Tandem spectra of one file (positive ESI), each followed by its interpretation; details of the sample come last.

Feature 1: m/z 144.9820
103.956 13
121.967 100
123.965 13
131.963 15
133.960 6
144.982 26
Reads as inorganic or metal-containing ion. Confidence 0.80. RT 809 s.

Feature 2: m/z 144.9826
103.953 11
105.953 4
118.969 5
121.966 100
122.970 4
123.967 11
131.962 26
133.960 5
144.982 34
Reads as inorganic or metal-containing ion. Confidence 0.80. RT 810 s.

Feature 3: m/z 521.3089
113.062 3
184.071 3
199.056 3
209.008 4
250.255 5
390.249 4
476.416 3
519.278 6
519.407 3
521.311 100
Reads as siloxane background ion. A better scan would help confirm this. Confidence 0.93. RT 810 s.

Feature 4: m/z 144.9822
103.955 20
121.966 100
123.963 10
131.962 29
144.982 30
Reads as inorganic or metal-containing ion. Confidence 0.80. RT 811 s.

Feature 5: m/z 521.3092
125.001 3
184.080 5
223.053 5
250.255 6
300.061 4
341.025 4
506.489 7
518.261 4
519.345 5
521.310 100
Reads as siloxane background ion. A better scan would help confirm this. Confidence 0.93. RT 811 s.

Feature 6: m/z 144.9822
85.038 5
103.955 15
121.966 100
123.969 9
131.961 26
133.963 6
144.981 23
Reads as inorganic or metal-containing ion. Confidence 0.80. RT 812 s.

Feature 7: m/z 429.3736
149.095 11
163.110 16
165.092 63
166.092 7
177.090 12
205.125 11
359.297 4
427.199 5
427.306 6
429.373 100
Ion formula C29H49O2+; adduct and structure open. A better scan would help confirm this. Confidence 0.96. RT 814 s.
Peak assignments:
- 429.373 C29H49O2+ (precursor)
- 177.090 C11H13O2+
- 165.092 C10H13O2+

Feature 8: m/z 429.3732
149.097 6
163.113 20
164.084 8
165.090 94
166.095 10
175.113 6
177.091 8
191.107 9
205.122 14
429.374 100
Ion formula C29H49O2+; adduct and structure open. A better scan would help confirm this. RT 815 s.

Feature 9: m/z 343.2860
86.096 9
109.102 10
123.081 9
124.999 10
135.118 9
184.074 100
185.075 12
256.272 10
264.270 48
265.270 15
By mass alone: 123.081 C8H11O+, 109.102 C8H13+, 86.096 C5H12N+. RT 816 s.

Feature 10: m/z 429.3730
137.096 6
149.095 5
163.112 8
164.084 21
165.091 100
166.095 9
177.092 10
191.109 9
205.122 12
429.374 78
C29H49O2+; most likely C29H48O2 as [M+H]+. No structure assigned. Confidence 0.73. RT 816 s.
Structure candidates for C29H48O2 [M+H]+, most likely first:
- C=C(C)CCCC(C)CCCC(C)CCCC1(C)CCc2c(C)c(O)c(C)c(C)c2O1 (30%)
- C=C(C)C(CCC(C)CCCC(C)C)CCC1(C)CCc2c(C)c(O)c(C)c(C)c2O1 (3%)
- not listed (67%)
Peak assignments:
- 429.374 C29H49O2+ (precursor)
- 205.122 C13H17O2+
- 177.092 C11H13O2+
- 165.091 C10H13O2+
- 164.084 C10H12O2+•
- 163.112 C11H15O+
- 149.095 C10H13O+
- 137.096 C9H13O+

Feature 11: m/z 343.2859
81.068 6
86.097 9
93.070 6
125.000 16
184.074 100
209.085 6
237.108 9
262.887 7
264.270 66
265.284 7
By mass alone: 93.070 C7H9+, 86.097 C5H12N+. RT 817 s.

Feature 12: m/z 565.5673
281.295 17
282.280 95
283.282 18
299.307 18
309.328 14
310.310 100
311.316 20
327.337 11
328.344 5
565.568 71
Likely N-[2-(hexadecanoylamino)ethyl]octadecanamide, CCCCCCCCCCCCCCCCCC(=O)NCCNC(=O)CCCCCCCCCCCCCCC or a close isomer (C36H72N2O2, [M+H]+). Confidence 0.73. RT 819 s.
Structure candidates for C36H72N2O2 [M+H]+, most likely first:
- N-[2-(hexadecanoylamino)ethyl]octadecanamide, CCCCCCCCCCCCCCCCCC(=O)NCCNC(=O)CCCCCCCCCCCCCCC (73%)
- not listed (27%)
Peak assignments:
- 565.568 C36H73N2O2+ (precursor)
- 327.337 C20H43N2O+
- 310.310 C20H40NO+
- 282.280 C18H36NO+
- 281.295 C18H37N2+

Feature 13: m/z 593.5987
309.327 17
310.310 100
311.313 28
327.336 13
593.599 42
[M+H]+ of C38H76N2O2; a weak lead is CCCCCCCCCCCCCCCCCC(=O)NCCNC(=O)CCCCCCCCCCCCCCCCC or something close to it. A better scan would help confirm this. Confidence 0.62. RT 827 s.
Structure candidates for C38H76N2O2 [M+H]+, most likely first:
- CCCCCCCCCCCCCCCCCC(=O)NCCNC(=O)CCCCCCCCCCCCCCCCC (62%)
- not listed (38%)
Peak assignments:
- 593.599 C38H77N2O2+ (precursor)
- 310.310 C20H40NO+
- 309.327 C20H41N2+

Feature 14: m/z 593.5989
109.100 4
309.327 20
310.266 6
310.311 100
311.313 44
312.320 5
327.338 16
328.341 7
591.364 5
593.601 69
[M+H]+ of C38H76N2O2; a weak lead is CCCCCCCCCCCCCCCCCC(=O)NCCNC(=O)CCCCCCCCCCCCCCCCC or something close to it. A better scan would help confirm this. Confidence 0.50. RT 829 s.
Structure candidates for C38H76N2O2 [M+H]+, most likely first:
- CCCCCCCCCCCCCCCCCC(=O)NCCNC(=O)CCCCCCCCCCCCCCCCC (50%)
- CC(C)CCCCCCCCCCCCCCC(=O)NCCNC(=O)CCCCCCCCCCCCCCC(C)C (6%)
- not listed (44%)
Peak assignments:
- 593.601 C38H77N2O2+ (precursor)
- 327.338 C20H43N2O+
- 310.311 C20H40NO+
- 309.327 C20H41N2+

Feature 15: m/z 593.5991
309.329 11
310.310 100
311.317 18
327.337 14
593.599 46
Likely CCCCCCCCCCCCCCCCCC(=O)NCCNC(=O)CCCCCCCCCCCCCCCCC or a close isomer (C38H76N2O2, [M+H]+). Confidence 0.73. RT 830 s.
Structure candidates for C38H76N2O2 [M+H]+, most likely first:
- CCCCCCCCCCCCCCCCCC(=O)NCCNC(=O)CCCCCCCCCCCCCCCCC (73%)
- not listed (27%)
Peak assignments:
- 593.599 C38H77N2O2+ (precursor)
- 327.337 C20H43N2O+
- 310.310 C20H40NO+

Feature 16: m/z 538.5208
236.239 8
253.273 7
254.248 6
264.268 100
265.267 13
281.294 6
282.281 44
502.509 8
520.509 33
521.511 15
Tentatively the lipid Cer 34:1;O2 (C34H67NO3, [M+H]+). A better scan would help confirm this. Confidence 0.56. RT 835 s.
Peak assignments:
- 520.509 C34H66NO2+
- 264.268 C18H34N+
- 254.248 C16H32NO+

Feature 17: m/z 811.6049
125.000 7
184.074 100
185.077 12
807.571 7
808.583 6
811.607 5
Lipid PC 38:4 (C46H84NO8P, [M+H]+); chains and positions are not fixed. The selected precursor is its M+1 isotope peak. Confidence 0.90. RT 840 s.

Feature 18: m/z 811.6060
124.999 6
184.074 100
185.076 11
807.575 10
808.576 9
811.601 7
Likely the lipid PC 38:4 (C46H84NO8P, [M+H]+). The selected precursor is its M+1 isotope peak. Confidence 0.84. RT 841 s.

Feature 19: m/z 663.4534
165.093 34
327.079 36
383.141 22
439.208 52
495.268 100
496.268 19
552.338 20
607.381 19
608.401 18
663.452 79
C42H64O4P+; most likely C42H63O4P as [M+H]+. No structure assigned. Class: Organic phosphoric acids and derivatives. Confidence 0.78. RT 841 s.
Structure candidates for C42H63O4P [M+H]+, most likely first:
- Tris(2,4-di-tert-butylphenyl)phosphate, CC(C)(C)c1ccc(OP(=O)(Oc2ccc(C(C)(C)C)cc2C(C)(C)C)Oc2ccc(C(C)(C)C)cc2C(C)(C)C)c(C(C)(C)C)c1 (20%)
- tris(2,6-ditert-butylphenyl) phosphate, CC(C)(C)c1cccc(C(C)(C)C)c1OP(=O)(Oc1c(C(C)(C)C)cccc1C(C)(C)C)Oc1c(C(C)(C)C)cccc1C(C)(C)C (5%)
- not listed (75%)
Peak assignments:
- 663.452 C42H64O4P+ (precursor)
- 608.401 C38H57O4P+•
- 552.338 C34H49O4P+•
- 495.268 C30H40O4P+
- 383.141 C22H24O4P+
- 327.079 C18H16O4P+

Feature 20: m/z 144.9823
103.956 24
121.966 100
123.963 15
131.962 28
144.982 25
Reads as inorganic or metal-containing ion. Confidence 0.80. RT 842 s.

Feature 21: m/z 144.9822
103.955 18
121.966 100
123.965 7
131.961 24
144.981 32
Reads as iron adduct ion (FeC3H7NO2+). A better scan would help confirm this. Confidence 0.93. RT 843 s.

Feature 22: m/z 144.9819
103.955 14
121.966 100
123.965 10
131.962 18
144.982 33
Reads as inorganic or metal-containing ion. Confidence 0.80. RT 844 s.

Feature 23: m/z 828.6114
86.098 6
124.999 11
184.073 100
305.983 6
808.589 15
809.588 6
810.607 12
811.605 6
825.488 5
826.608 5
Tentative composition C46H87NO9P+. This ion alone may not settle the call. Confidence 0.77. RT 846 s.
Peak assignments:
- 184.073 C5H15NO4P+
- 124.999 C2H6O4P+

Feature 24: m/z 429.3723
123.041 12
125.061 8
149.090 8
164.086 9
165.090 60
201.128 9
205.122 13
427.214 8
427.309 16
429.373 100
Tentative composition C29H49O2+. RT 847 s.

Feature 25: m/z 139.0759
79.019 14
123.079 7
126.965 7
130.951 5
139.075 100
Tentative composition C8H11O2+. A better scan would help confirm this. RT 848 s.

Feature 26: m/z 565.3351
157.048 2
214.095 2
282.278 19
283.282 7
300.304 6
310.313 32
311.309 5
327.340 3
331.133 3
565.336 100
Not annotated. RT 849 s.

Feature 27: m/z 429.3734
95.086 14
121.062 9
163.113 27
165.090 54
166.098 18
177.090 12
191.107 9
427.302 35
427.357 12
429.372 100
Tentative composition C29H49O2+. RT 850 s.

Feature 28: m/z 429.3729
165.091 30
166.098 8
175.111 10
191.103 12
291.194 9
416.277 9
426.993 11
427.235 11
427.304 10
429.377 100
By mass alone: 165.091 C10H13O2+. RT 851 s.

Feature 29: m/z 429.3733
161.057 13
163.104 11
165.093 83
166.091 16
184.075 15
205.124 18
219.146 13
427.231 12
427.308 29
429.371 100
Tentative composition C29H49O2+. A better scan would help confirm this. Some main peaks are unassigned, so the spectrum may be mixed. RT 862 s.

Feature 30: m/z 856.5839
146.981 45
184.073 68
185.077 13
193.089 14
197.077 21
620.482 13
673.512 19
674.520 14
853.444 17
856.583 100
Likely the lipid PC 42:9 (C50H82NO8P, [M+H]+). RT 864 s.

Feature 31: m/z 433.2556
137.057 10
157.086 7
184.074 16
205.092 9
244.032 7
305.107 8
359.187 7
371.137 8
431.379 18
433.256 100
By mass alone: 157.086 C8H13O3+. RT 866 s.

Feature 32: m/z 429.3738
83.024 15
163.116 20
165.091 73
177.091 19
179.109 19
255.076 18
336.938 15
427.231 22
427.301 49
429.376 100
By mass alone: 83.024 C3H3N2O+. RT 867 s.

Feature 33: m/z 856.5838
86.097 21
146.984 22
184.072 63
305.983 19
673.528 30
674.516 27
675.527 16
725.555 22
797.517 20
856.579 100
Tentative composition C48H84NNaO8P+. A better scan would help confirm this. Confidence 0.72. RT 869 s.
Peak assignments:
- 856.579 C48H84NNaO8P+ (precursor)
- 673.528 C40H75NaO4P+
- 146.984 C4H4O4P+
- 86.097 C5H12N+

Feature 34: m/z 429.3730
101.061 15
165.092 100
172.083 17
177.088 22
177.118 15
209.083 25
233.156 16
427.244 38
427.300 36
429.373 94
Tentative composition C29H49O2+. A better scan would help confirm this. Some main peaks are unassigned, so the spectrum may be mixed. RT 869 s.

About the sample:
Source: Homo sapiens
Mass spectrometer: maXis 4G
Preparation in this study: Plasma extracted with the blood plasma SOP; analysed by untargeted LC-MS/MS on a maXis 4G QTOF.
Clinical group: healthy
Material: blood plasma
Dataset: Nobel twin study blood plasma
Repository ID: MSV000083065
